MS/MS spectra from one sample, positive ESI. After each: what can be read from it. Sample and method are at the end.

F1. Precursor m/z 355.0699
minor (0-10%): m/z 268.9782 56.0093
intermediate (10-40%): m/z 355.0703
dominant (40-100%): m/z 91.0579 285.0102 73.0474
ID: Likely siloxane background ion. RT = 923 s

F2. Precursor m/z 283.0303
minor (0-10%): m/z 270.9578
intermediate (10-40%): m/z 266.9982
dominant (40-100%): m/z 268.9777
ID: Likely inorganic or metal-containing ion. RT = 924 s

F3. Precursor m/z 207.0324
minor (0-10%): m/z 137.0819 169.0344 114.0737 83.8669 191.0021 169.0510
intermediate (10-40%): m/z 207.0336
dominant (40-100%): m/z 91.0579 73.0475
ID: Likely metal adduct ion. RT = 925 s

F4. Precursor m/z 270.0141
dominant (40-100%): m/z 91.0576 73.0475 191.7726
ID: Likely siloxane background ion. This scan alone may not settle the call. RT = 922 s

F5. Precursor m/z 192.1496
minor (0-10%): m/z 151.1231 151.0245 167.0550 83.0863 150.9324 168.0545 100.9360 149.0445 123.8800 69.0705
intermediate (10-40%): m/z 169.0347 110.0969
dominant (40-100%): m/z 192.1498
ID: Tentative composition C11H18N3+. RT = 926 s

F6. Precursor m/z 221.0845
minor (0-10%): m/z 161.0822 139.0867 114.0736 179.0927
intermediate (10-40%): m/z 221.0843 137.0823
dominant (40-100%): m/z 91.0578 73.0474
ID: Likely metal adduct ion. RT = 923 s

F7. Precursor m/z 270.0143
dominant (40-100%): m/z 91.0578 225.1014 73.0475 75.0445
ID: Likely siloxane background ion. This scan alone may not settle the call. RT = 928 s

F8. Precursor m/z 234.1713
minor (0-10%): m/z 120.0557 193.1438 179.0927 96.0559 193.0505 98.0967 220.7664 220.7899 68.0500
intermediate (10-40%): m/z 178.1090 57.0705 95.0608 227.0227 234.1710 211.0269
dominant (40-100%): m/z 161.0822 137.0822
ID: Likely formula C12H19N5 ([M+H]+, ion C12H20N5+). RT = 927 s.
Peak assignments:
- 57.0705 C4H9+ (loss of C8H11N5)
- 95.0608 C5H7N2+ (loss of C7H13N3)
- 96.0559 C4H6N3+ (loss of C8H14N2)
- 98.0967 C6H12N+ (loss of C6H8N4)
- 120.0557 C6H6N3+ (loss of C6H14N2)
- 137.0822 C6H9N4+ (loss of C6H11N)
- 161.0822 C8H9N4+ (loss of C4H11N)
- 178.1090 C8H12N5+ (loss of C4H8)
- 234.1710 C12H20N5+ (precursor)

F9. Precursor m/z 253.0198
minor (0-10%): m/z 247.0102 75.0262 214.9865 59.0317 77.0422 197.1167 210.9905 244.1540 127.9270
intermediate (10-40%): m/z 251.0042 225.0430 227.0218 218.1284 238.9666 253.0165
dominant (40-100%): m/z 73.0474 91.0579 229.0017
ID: Reads as iron adduct ion (FeC7H17O4S+). RT = 930 s

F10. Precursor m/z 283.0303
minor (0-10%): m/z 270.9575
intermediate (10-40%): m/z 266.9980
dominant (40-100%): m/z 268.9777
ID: Likely inorganic or metal-containing ion. RT = 929 s

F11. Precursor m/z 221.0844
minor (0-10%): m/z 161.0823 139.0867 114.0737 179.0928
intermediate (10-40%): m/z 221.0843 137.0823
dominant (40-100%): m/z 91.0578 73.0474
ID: Likely metal adduct ion. RT = 928 s

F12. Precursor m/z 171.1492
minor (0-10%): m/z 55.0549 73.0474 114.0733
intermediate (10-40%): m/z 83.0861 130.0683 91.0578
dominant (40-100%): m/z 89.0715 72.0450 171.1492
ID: Likely formula C9H18N2O ([M+H]+, ion C9H19N2O+). RT = 924 s.
Ranked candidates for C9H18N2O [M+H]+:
- 3-Cyclohexyl-1,1-dimethylurea, CN(C)C(=O)NC1CCCCC1, p=0.15
- other, p=0.85
Peak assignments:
- 55.0549 C4H7+ (loss of C5H12N2O)
- 72.0450 C3H6NO+ (loss of C6H13N)
- 83.0861 C6H11+ (loss of C3H8N2O)
- 89.0715 C3H9N2O+ (loss of C6H10)
- 171.1492 C9H19N2O+ (precursor)

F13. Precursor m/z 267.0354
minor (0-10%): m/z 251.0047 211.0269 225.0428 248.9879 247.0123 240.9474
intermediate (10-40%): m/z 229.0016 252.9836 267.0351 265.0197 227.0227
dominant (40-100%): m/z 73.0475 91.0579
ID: Likely metal adduct ion. This scan alone may not settle the call. RT = 925 s

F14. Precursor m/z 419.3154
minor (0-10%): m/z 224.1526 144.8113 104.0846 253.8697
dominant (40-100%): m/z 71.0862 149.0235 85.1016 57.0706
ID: Likely formula C26H42O4 ([M+H]+, ion C26H43O4+). RT = 929 s.
Ranked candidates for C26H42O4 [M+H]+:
- Diisononyl phthalate, CC(C)CCCCCCOC(=O)c1ccccc1C(=O)OCCCCCCC(C)C, p=0.30
- Bis(3,5,5-trimethylhexyl) phthalate, CC(CCOC(=O)c1ccccc1C(=O)OCCC(C)CC(C)(C)C)CC(C)(C)C, p=0.05
- bis(2,4-dimethylheptyl) benzene-1,2-dicarboxylate, CCCC(C)CC(C)COC(=O)c1ccccc1C(=O)OCC(C)CC(C)CCC, p=0.03
- other, p=0.62
Peak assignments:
- 57.0706 C4H9+
- 71.0862 C5H11+
- 85.1016 C6H13+
- 149.0235 C8H5O3+

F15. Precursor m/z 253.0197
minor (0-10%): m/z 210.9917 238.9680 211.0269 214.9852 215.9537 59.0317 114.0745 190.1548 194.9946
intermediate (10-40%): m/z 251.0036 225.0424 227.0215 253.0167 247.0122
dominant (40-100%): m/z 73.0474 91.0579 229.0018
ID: Reads as iron adduct ion (FeC7H17O4S+). RT = 924 s

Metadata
Acquired on: Q Exactive HF
Run type: blank
Dataset: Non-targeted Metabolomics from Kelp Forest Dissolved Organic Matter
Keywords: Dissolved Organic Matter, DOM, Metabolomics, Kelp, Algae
